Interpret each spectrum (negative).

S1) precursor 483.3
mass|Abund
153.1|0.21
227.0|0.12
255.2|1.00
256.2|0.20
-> Ion formula probably C22H44O9P-. A better scan would help confirm this. RT 40.4 min. CE 35.

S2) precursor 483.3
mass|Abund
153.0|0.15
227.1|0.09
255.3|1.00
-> Ion formula probably C22H44O9P-. A better scan would help confirm this. RT 40.4 min. CE 35.

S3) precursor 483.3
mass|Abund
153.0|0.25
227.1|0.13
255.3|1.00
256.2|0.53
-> Tentatively the lipid LPG 16:0 (C22H45O9P, [M-H]-). A better scan would help confirm this. Confidence 0.66. RT 40.5 min. CE 35.

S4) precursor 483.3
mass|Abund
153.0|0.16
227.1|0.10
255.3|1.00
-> Ion formula probably C22H44O9P-. A better scan would help confirm this. RT 40.5 min. CE 35.

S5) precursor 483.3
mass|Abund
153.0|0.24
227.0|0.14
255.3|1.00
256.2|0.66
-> Ion formula probably C22H44O9P-. A better scan would help confirm this. RT 40.5 min. CE 35.

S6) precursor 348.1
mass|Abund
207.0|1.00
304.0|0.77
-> [M-H]- of C16H19N3O4S; a weak lead is Ampicillin, CC1(C)SC2C(NC(=O)C(N)c3ccccc3)C(=O)N2C1C(=O)O or something close to it. A better scan would help confirm this. Confidence 0.56. RT 40.5 min. CE 35.
Candidates for C16H19N3O4S [M-H]-, with the chance of each: Ampicillin, CC1(C)SC2C(NC(=O)C(N)c3ccccc3)C(=O)N2C1C(=O)O (56%) | CC1(C)SC2CN(NC(=O)Cc3ccccc3)C(=O)N2C1C(=O)O (6%) | Penicillin T, CC1(C)SC2C(NC(=O)Cc3ccc(N)cc3)C(=O)N2C1C(=O)O (6%) | cephradine, CC1=C(C(=O)O)N2C(=O)C(NC(=O)C(N)C3=CCC=CC3)C2SC1 (4%) | something else (28%)

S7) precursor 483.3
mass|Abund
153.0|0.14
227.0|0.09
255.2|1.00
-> Tentatively the lipid LPG 16:0 (C22H45O9P, [M-H]-). Confidence 0.59. RT 40.5 min. CE 35.

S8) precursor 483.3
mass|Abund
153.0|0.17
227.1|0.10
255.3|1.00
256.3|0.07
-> Ion formula probably C22H44O9P-. A better scan would help confirm this. RT 40.5 min. CE 35.

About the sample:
Listed for the study as a whole: Jatropha curcas, blank sample
Instrument: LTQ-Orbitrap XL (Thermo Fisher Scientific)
Run details: organism: Jatropha curcas; tissue: fruit; dev stage: stage 1 (female flower-buds); isolate: KDRI2022_SE15_JC0001
Dataset: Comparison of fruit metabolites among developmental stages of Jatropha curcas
